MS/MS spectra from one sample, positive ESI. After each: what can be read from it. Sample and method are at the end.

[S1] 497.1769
{89.0604, 0.018} [C4H9O2+]|{233.0773, 0.113} [C11H14NaO4+]|{375.1392, 0.017} [C18H24NaO7+]|{381.0950, 0.102} [C19H18NaO7+]|{382.0972, 0.032}|{494.3628, 0.019}|{495.2541, 0.022}|{495.2922, 0.036}|{495.3531, 0.017}|{497.1771, 1.000} [C25H30NaO9+ (precursor)]
Best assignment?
C25H30NaO9+; most likely C25H30O9 as [M+Na]+. No structure assigned. Likely class: Benzene and substituted derivatives. This scan alone may not settle the call. Observed at 334 s.

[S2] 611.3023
{197.0767, 0.033} [C8H14NaO4+]|{211.0933, 0.060} [C9H16NaO4+]|{227.1269, 0.029}|{423.1977, 0.209}|{424.2032, 0.059}|{437.2146, 0.106}|{438.2192, 0.028}|{608.3841, 0.022}|{609.3205, 0.040}|{611.3018, 1.000} [C29H48NaO12+ (precursor)]
What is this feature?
Ion formula probably C29H48NaO12+. Observed at 334 s.

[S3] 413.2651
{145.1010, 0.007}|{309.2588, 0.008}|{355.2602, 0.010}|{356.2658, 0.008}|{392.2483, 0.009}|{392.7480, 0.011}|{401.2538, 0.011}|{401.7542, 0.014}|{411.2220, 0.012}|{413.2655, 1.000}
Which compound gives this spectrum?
The ion is C24H38NaO4+. Observed at 335 s.

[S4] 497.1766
{233.0778, 0.147} [C11H14NaO4+]|{234.0797, 0.025}|{305.0984, 0.020} [C14H18NaO6+]|{381.0933, 0.163} [C19H18NaO7+]|{382.0975, 0.040}|{494.3156, 0.020}|{495.2819, 0.030}|{495.3322, 0.017}|{495.3718, 0.021}|{497.1764, 1.000} [C25H30NaO9+ (precursor)]
Identity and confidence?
C25H30NaO9+; most likely C25H30O9 as [M+Na]+. No structure assigned. Likely class: Benzene and substituted derivatives. This scan alone may not settle the call. Observed at 335 s.

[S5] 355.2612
{145.1010, 0.782} [C11H13+]|{147.1167, 0.151} [C11H15+]|{149.1322, 0.288} [C11H17+]|{159.1163, 0.153} [C12H15+]|{199.1481, 0.269} [C15H19+]|{213.1624, 0.129} [C16H21+]|{309.2562, 1.000} [C23H33+ (CH2O2 lost)]|{310.2593, 0.173}|{337.2534, 0.107} [C24H33O+ (H2O lost)]|{355.2623, 0.298} [C24H35O2+ (precursor)]
What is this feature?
Likely 12-Ketolithocholic acid, CC(CCC(=O)O)C1CCC2C3CCC4CC(O)CCC4(C)C3CC(=O)C12C (C24H38O4, [M+H-2H2O]+). Likely class: Steroids and steroid derivatives. Observed at 335 s.
Chance of each structure for C24H38O4 [M+H-2H2O]+: 0.70 12-Ketolithocholic acid, CC(CCC(=O)O)C1CCC2C3CCC4CC(O)CCC4(C)C3CC(=O)C12C; 0.30 not listed

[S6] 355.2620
{145.1006, 0.767} [C11H13+]|{147.1161, 0.210} [C11H15+]|{149.0591, 0.159} [C9H9O2+]|{149.1317, 0.383} [C11H17+]|{159.1170, 0.149} [C12H15+]|{199.1480, 0.277} [C15H19+]|{213.1620, 0.162} [C16H21+]|{309.2564, 1.000} [C23H33+ (CH2O2 lost)]|{310.2609, 0.175}|{355.2618, 0.332} [C24H35O2+ (precursor)]
Identity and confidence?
[M+H-2H2O]+ of C24H38O4; best candidate, uncertain: 12-Ketolithocholic acid, CC(CCC(=O)O)C1CCC2C3CCC4CC(O)CCC4(C)C3CC(=O)C12C. Likely class: Steroids and steroid derivatives. Observed at 337 s.
Chance of each structure for C24H38O4 [M+H-2H2O]+: 0.70 12-Ketolithocholic acid, CC(CCC(=O)O)C1CCC2C3CCC4CC(O)CCC4(C)C3CC(=O)C12C; 0.30 not listed

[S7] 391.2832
{145.1008, 0.674} [C11H13+]|{147.1164, 0.265} [C11H15+]|{149.1324, 0.250} [C11H17+]|{199.1478, 0.260} [C15H19+]|{213.1635, 0.199} [C16H21+]|{215.1791, 0.237} [C16H23+]|{309.2569, 1.000} [C23H33+ (CH6O4 lost)]|{310.2603, 0.243}|{337.2516, 0.225} [C24H33O+ (3 H2O lost)]|{355.2628, 0.543} [C24H35O2+ (2 H2O lost)]
Identity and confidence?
C24H39O4+; most likely C24H38O4 as [M+H]+. No structure assigned. Likely class: Steroids and steroid derivatives. This scan alone may not settle the call. Observed at 338 s.
Chance of each structure for C24H38O4 [M+H]+: 0.30 Apocholic acid, CC(CCC(=O)O)C1CCC2=C3CCC4CC(O)CCC4(C)C3CC(O)C21C; 0.07 CC(CCC(=O)O)C1CCC2C3CCC4CCCCC4(C)C3C(=O)C(O)C12C; 0.05 3beta-Hydroxy-11-oxo-5beta-cholan-24-oic Acid, CC(CCC(=O)O)C1CCC2C3CCC4CC(O)CCC4(C)C3C(=O)CC12C; 0.04 3a,7k-chenodeoxy-cholic-acid, CC(CCC(=O)O)C1CCC2C3C(=O)CC4CC(O)CCC4(C)C3CCC12C; 0.54 not listed

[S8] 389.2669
{145.1006, 0.430} [C11H13+]|{147.1163, 0.865} [C11H15+]|{199.1467, 0.276} [C15H19+]|{213.1627, 0.269} [C16H21+]|{307.2408, 0.241} [C23H31+ (CH6O4 lost)]|{325.2517, 1.000} [C23H33O+ (CH2O2 + H2O lost)]|{326.2546, 0.259}|{335.2357, 0.197} [C24H31O+ (3 H2O lost)]|{353.2468, 0.321} [C24H33O2+ (2 H2O lost)]|{371.2565, 0.237} [C24H35O3+ (H2O lost)]
Best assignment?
[M+H]+ of C24H36O4; best candidate, uncertain: 3,12-Diketocholanic acid, CC(CCC(=O)O)C1CCC2C3CCC4CC(=O)CCC4(C)C3CC(=O)C12C. Likely class: Steroids and steroid derivatives. This scan alone may not settle the call. Observed at 339 s.
Chance of each structure for C24H36O4 [M+H]+: 0.62 3,12-Diketocholanic acid, CC(CCC(=O)O)C1CCC2C3CCC4CC(=O)CCC4(C)C3CC(=O)C12C; 0.03 7,12-Dioxo-5beta-cholan-24-oic acid, CC(CCC(=O)O)C1CCC2C3C(=O)CC4CCCCC4(C)C3CC(=O)C12C; 0.35 not listed

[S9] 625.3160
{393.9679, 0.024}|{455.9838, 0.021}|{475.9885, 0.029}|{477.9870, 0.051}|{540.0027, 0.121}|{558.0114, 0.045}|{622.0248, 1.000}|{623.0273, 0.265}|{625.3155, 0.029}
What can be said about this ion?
The ion is C30H50NaO12+. Another ion of the same compound would help confirm this. Some main peaks are unassigned, so the spectrum may be mixed. Observed at 347 s.

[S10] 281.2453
{81.0688, 0.862} [C6H9+]|{93.0690, 0.396} [C7H9+]|{95.0847, 1.000} [C7H11+]|{97.1005, 0.365} [C7H13+]|{105.0693, 0.337} [C8H9+]|{107.0852, 0.438} [C8H11+]|{109.1005, 0.524} [C8H13+]|{119.0842, 0.412} [C9H11+]|{133.0996, 0.478} [C10H13+]|{147.1152, 0.346} [C11H15+]
What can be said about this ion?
The ion is C18H33O2+. This scan alone may not settle the call. Observed at 362 s.

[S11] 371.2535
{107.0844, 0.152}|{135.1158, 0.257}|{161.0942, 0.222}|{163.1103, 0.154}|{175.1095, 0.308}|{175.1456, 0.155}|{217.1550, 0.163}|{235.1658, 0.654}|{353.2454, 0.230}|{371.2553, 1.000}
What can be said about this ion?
The ion is C24H35O3+. Observed at 381 s.

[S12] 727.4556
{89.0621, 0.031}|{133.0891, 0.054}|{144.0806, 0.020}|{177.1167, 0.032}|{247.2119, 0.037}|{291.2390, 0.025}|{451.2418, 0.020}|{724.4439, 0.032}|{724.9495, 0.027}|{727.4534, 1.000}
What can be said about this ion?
Ion formula probably C37H68NaO12+. Another ion of the same compound would help confirm this. Observed at 411 s.

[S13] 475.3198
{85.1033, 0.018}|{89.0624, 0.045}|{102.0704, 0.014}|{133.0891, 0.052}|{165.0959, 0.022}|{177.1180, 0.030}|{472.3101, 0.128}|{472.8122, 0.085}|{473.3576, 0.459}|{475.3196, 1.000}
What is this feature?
Ion formula probably C27H43N2O5+. This spectrum alone may not be enough to confirm it. Observed at 428 s.

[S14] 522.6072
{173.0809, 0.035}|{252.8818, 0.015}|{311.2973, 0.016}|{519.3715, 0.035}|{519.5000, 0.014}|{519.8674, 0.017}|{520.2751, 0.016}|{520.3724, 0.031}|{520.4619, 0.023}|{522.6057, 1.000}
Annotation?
Likely inorganic or metal-containing ion. This scan alone may not settle the call. Observed at 538 s.

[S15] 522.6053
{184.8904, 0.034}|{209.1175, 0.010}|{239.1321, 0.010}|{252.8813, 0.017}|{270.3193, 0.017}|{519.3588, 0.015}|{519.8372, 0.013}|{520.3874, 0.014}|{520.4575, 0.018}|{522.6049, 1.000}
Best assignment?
Likely inorganic or metal-containing ion. This scan alone may not settle the call. Observed at 542 s.

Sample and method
Organism: Homo sapiens
Mass spectrometer: impact
Study design: Fecal metabolomics of children and adolescents with type 1 diabetes compared with healthy controls. Stool extracts were analysed by untargeted LC-MS/MS, with solvent, resuspension and no-injection blanks and standard mixes as controls.
Run details: extract: methanol-water (1:1); clinical group: type 1 diabetes; method: C18 reverse phase, positive ESI, Bruker Maxis Impact; material: feces
Project: SEED Grants - - Fecal
MassIVE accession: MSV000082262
